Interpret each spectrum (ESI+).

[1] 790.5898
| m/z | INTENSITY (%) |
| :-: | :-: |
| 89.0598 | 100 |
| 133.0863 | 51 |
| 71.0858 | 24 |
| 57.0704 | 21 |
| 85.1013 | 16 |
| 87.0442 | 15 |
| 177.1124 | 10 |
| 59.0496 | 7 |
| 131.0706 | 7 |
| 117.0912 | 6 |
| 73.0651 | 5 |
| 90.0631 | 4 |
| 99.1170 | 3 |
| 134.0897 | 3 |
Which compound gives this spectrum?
Ion C39H84NO14+, likely [M+NH4]+ of C39H80O14; structure open. Class: Organooxygen compounds. Eluted at 6.1 min.
Peaks: 177.1124: C8H17O4+; 133.0863: C6H13O3+; 131.0706: C6H11O3+; 117.0912: C6H13O2+; 89.0598: C4H9O2+; 87.0442: C4H7O2+; 85.1013: C6H13+; 73.0651: C4H9O+; 71.0858: C5H11+; 59.0496: C3H7O+; 57.0704: C4H9+
Structure candidates for C39H80O14 [M+NH4]+, most likely first: CCCCCCCCCCCCCOCCOCCOCCOCCOCCOCCOCCOCCOCCOCCOCCOCCOCCO, p=0.26; CC(C)CCCCCCCCCCOCCOCCOCCOCCOCCOCCOCCOCCOCCOCCOCCOCCOCCO, p=0.05; none of these, p=0.69

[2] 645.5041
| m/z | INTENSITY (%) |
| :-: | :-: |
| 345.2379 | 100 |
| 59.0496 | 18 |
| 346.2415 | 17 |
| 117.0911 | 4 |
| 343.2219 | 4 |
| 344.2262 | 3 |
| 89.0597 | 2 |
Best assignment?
Small ions: 59.0496 C3H7O+. Ranked ion formulas (unconfirmed): C35H69N2O8+ (score 0.09, explains 90%). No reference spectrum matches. Eluted at 6.1 min.

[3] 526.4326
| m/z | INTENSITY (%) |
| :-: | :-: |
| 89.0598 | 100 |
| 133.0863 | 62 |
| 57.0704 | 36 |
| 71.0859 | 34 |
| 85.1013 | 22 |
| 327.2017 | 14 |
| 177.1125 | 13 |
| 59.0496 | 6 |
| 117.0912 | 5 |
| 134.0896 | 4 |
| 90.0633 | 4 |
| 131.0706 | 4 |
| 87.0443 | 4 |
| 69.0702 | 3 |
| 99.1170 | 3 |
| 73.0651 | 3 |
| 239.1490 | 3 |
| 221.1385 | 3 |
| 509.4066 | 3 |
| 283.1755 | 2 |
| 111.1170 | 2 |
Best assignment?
Tentatively CCCCCCCCCCCCCOCCOCCOCCOCCOCCOCCOCCO or a related isomer (C27H56O8, [M+NH4]+). Class: Organooxygen compounds. Eluted at 6.1 min.
Peaks: 327.2017: C14H31O8+; 117.0912: C6H13O2+; 85.1013: C6H13+; 71.0859: C5H11+; 59.0496: C3H7O+; 57.0704: C4H9+
Structure candidates for C27H56O8 [M+NH4]+, most likely first: CCCCCCCCCCCCCOCCOCCOCCOCCOCCOCCOCCO, p=0.69; CC(C)CCCCCCCCCCOCCOCCOCCOCCOCCOCCOCCO, p=0.04; none of these, p=0.27

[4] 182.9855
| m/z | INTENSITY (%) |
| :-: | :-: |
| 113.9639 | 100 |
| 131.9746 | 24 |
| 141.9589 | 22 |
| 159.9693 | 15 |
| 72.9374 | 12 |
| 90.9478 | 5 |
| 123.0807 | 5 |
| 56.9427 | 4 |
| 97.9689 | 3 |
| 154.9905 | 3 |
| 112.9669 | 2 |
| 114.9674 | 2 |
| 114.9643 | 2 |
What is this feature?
Reads as inorganic or metal-containing ion. Eluted at 6.1 min.

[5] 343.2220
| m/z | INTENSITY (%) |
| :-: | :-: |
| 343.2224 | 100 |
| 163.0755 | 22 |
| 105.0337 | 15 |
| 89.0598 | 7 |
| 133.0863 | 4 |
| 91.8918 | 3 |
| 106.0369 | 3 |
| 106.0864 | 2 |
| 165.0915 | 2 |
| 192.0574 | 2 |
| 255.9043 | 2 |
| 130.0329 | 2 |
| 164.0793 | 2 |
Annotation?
Small ions: 165.0915 C10H13O2+, 133.0863 C6H13O3+, 106.0864 C4H12NO2+, 89.0598 C4H9O2+. Commonly read as 133.0863 (polyethylene glycol unit), 89.0598 (polyethylene glycol unit), though other structures fit. Ranked ion formulas (unconfirmed): C17H31N2O5+ (score 0.26, explains 77%). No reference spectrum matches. Eluted at 6.1 min.

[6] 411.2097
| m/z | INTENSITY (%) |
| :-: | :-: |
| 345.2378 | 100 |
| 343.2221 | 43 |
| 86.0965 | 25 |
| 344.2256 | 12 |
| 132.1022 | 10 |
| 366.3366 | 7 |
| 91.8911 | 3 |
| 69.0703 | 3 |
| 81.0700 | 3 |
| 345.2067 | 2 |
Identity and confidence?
Small ions: 132.1022 C6H14NO2+, 86.0965 C5H12N+. Commonly read as 86.0965 (leucine or isoleucine immonium), though other structures fit. No confident formula. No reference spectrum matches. Eluted at 6.1 min.

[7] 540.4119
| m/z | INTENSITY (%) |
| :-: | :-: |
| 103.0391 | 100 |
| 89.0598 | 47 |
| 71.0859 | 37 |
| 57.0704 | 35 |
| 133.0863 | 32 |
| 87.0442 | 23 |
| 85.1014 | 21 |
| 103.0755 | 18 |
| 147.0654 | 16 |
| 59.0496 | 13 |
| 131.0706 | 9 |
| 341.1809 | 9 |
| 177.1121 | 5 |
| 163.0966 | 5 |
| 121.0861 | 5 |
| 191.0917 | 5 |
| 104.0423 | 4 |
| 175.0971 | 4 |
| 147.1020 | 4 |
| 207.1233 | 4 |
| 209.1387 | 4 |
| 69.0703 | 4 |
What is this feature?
Tentatively CCCCCCCCCCCCCOCCOCCOCCOCCOCCOCCOCC(=O)O or a related isomer (C27H54O9, [M+NH4]+). Class: Carboxylic acids and derivatives. Eluted at 6.1 min.
Peaks: 341.1809: C14H29O9+; 191.0917: C8H15O5+; 177.1121: C8H17O4+; 175.0971: C8H15O4+; 163.0966: C7H15O4+; 147.1020: C7H15O3+; 147.0654: C6H11O4+; 133.0863: C6H13O3+; 131.0706: C6H11O3+; 121.0861: C5H13O3+; 103.0755: C5H11O2+; 103.0391: C4H7O3+; 89.0598: C4H9O2+; 87.0442: C4H7O2+; 85.1014: C6H13+; 71.0859: C5H11+; 59.0496: C3H7O+; 57.0704: C4H9+
Structure candidates for C27H54O9 [M+NH4]+, most likely first: CCCCCCCCCCCCCOCCOCCOCCOCCOCCOCCOCC(=O)O, p=0.66; none of these, p=0.34

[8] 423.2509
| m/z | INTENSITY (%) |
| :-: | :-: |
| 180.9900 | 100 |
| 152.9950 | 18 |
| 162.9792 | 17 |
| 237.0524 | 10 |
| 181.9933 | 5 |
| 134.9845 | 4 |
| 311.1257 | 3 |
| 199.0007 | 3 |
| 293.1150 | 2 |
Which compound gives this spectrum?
Tentatively dibutyl 2-dibutoxyphosphorylbutanedioate, CCCCOC(=O)CC(C(=O)OCCCC)P(=O)(OCCCC)OCCCC (C20H39O7P, [M+H]+). Class: Organic phosphonic acids and derivatives. Eluted at 6.2 min.
Peaks: 237.0524: C8H14O6P+; 180.9900: C4H6O6P+; 162.9792: C4H4O5P+; 152.9950: C3H6O5P+; 134.9845: C3H4O4P+
Structure candidates for C20H39O7P [M+H]+, most likely first: dibutyl 2-dibutoxyphosphorylbutanedioate, CCCCOC(=O)CC(C(=O)OCCCC)P(=O)(OCCCC)OCCCC, p=0.63; none of these, p=0.37

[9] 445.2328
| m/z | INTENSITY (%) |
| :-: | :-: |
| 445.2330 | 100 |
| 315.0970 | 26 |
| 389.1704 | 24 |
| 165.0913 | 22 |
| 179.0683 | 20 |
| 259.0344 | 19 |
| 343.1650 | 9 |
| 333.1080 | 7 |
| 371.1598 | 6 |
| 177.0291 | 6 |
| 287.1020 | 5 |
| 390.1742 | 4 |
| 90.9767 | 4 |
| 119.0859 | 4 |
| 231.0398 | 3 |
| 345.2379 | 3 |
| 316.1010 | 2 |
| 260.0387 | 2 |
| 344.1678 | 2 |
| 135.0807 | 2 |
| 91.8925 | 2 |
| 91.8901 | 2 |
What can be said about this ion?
Tentatively dibutyl 2-dibutoxyphosphorylbutanedioate, CCCCOC(=O)CC(C(=O)OCCCC)P(=O)(OCCCC)OCCCC or a related isomer (C20H39O7P, [M+Na]+). Eluted at 6.2 min.
Peaks: 445.2330: precursor; 389.1704: C16H31NaO7P+ (C4H8 lost); 371.1598: C16H29NaO6P+ (C4H10O lost); 343.1650: C15H29NaO5P+; 333.1080: C12H23NaO7P+; 315.0970: C12H21NaO6P+; 287.1020: C11H21NaO5P+; 259.0344: C8H13NaO6P+; 231.0398: C7H13NaO5P+; 179.0683: C8H12NaO3+; 177.0291: C4H11NaO4P+; 165.0913: C10H13O2+; 135.0807: C9H11O+; 119.0859: C9H11+
Structure candidates for C20H39O7P [M+Na]+, most likely first: dibutyl 2-dibutoxyphosphorylbutanedioate, CCCCOC(=O)CC(C(=O)OCCCC)P(=O)(OCCCC)OCCCC, p=0.35; CC(C)COC(=O)CC(C(=O)OCC(C)C)P(=O)(OCC(C)C)OCC(C)C (in silico), p=0.04; none of these, p=0.61

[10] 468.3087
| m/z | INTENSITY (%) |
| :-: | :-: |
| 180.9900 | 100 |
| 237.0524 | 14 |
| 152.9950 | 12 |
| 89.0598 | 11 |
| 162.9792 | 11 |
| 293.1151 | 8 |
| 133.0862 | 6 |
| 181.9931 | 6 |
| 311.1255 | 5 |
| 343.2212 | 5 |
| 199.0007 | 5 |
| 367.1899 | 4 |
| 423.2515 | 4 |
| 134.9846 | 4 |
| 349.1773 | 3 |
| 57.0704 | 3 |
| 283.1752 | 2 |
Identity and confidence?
Ion C22H47NO7P+, likely [M+NH4]+ of C22H43O7P; structure open. Eluted at 6.2 min.
Peaks: 367.1899: C16H32O7P+; 311.1255: C12H24O7P+; 237.0524: C8H14O6P+; 199.0007: C4H8O7P+; 180.9900: C4H6O6P+; 162.9792: C4H4O5P+; 152.9950: C3H6O5P+; 133.0862: C6H13O3+; 89.0598: C4H9O2+

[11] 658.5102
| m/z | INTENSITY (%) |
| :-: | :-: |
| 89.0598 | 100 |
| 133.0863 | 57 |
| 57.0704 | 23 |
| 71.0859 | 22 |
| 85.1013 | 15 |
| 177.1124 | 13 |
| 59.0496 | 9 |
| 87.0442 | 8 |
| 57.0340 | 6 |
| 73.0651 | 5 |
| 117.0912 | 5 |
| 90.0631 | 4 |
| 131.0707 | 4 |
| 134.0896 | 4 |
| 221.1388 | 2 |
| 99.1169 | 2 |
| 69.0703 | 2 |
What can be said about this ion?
Tentatively C13-Alcohol-10-ethoxylate, CCCCCCCCCCCCCOCCOCCOCCOCCOCCOCCOCCOCCOCCOCCO or a related isomer (C33H68O11, [M+NH4]+). Class: Organooxygen compounds. Eluted at 6.2 min.
Peaks: 177.1124: C8H17O4+; 133.0863: C6H13O3+; 117.0912: C6H13O2+; 89.0598: C4H9O2+; 87.0442: C4H7O2+; 85.1013: C6H13+; 73.0651: C4H9O+; 71.0859: C5H11+; 59.0496: C3H7O+; 57.0704: C4H9+; 57.0340: C3H5O+
Structure candidates for C33H68O11 [M+NH4]+, most likely first: C13-Alcohol-10-ethoxylate, CCCCCCCCCCCCCOCCOCCOCCOCCOCCOCCOCCOCCOCCOCCO, p=0.38; CC(C)CCCCCCCCCCOCCOCCOCCOCCOCCOCCOCCOCCOCCOCCO, p=0.04; none of these, p=0.58

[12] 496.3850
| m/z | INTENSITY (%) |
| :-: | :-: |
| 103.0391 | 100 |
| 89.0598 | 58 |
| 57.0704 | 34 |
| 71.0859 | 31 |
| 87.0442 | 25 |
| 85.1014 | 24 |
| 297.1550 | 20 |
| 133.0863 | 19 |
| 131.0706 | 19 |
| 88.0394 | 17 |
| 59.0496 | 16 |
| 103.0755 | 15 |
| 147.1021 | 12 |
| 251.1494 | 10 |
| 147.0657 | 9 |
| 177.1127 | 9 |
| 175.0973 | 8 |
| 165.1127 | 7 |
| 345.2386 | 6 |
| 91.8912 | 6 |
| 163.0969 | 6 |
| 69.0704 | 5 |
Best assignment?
Tentatively CCCCCCCCCCCCCOCCOCCOCCOCCOCCOCC(=O)O or a related isomer (C25H50O8, [M+NH4]+). Class: Carboxylic acids and derivatives. Eluted at 6.2 min.
Peaks: 297.1550: C12H25O8+; 251.1494: C11H23O6+; 177.1127: C8H17O4+; 175.0973: C8H15O4+; 165.1127: C7H17O4+; 163.0969: C7H15O4+; 147.1021: C7H15O3+; 147.0657: C6H11O4+; 133.0863: C6H13O3+; 131.0706: C6H11O3+; 103.0755: C5H11O2+; 103.0391: C4H7O3+; 89.0598: C4H9O2+; 87.0442: C4H7O2+; 85.1014: C6H13+; 71.0859: C5H11+; 69.0704: C5H9+; 59.0496: C3H7O+; 57.0704: C4H9+
Structure candidates for C25H50O8 [M+NH4]+, most likely first: CCCCCCCCCCCCCOCCOCCOCCOCCOCCOCC(=O)O, p=0.59; none of these, p=0.41

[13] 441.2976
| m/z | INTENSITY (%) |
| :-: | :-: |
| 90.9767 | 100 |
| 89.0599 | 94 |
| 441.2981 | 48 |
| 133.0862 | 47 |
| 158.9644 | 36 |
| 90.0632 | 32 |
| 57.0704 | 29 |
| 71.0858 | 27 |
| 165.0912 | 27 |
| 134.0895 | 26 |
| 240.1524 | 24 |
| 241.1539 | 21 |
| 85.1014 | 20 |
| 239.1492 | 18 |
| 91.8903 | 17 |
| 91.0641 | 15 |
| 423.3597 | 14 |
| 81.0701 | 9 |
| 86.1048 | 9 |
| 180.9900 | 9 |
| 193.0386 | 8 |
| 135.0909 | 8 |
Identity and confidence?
Ion formula probably C26H42NaO4+. Eluted at 6.2 min.

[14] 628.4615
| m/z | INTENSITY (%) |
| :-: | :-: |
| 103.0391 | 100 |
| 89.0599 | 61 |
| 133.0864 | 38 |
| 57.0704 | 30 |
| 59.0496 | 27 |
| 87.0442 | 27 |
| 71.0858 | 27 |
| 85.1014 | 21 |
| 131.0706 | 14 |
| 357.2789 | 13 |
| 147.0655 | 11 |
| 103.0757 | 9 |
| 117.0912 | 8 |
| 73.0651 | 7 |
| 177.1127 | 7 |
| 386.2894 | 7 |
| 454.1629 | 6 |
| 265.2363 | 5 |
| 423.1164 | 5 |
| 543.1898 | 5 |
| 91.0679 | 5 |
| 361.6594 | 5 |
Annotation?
Tentatively CCCCCCCCCCCCCOCCOCCOCCOCCOCCOCCOCCOCCOCC(=O)O or a related isomer (C31H62O11, [M+NH4]+). Class: Carboxylic acids and derivatives. Eluted at 6.2 min.
Peaks: 177.1127: C8H17O4+; 147.0655: C6H11O4+; 133.0864: C6H13O3+; 131.0706: C6H11O3+; 117.0912: C6H13O2+; 103.0757: C5H11O2+; 103.0391: C4H7O3+; 89.0599: C4H9O2+; 87.0442: C4H7O2+; 85.1014: C6H13+; 73.0651: C4H9O+; 71.0858: C5H11+; 59.0496: C3H7O+; 57.0704: C4H9+
Structure candidates for C31H62O11 [M+NH4]+, most likely first: CCCCCCCCCCCCCOCCOCCOCCOCCOCCOCCOCCOCCOCC(=O)O, p=0.57; none of these, p=0.43

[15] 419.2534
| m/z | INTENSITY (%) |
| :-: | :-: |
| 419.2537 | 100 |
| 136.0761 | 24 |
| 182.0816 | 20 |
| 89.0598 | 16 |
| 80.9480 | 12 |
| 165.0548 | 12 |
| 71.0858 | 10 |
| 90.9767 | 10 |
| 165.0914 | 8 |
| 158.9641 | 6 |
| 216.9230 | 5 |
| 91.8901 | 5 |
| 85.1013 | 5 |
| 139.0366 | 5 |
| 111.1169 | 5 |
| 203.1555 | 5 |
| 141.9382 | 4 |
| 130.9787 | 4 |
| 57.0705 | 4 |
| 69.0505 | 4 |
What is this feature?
Small ions: 136.0761 C8H10NO+, 111.1169 C8H15+, 89.0598 C4H9O2+, 85.1013 C6H13+, 71.0858 C5H11+, 57.0705 C4H9+. Commonly read as 136.0761 (tyrosine immonium), 89.0598 (polyethylene glycol unit), though other structures fit. No confident formula. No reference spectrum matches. Eluted at 6.2 min.

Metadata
Sample origin: Homo sapiens
Mass spectrometer: Q Exactive
Study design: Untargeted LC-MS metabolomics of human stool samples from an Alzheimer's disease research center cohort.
This injection: material: stool
Study: U19 Stanford ADRC Samples
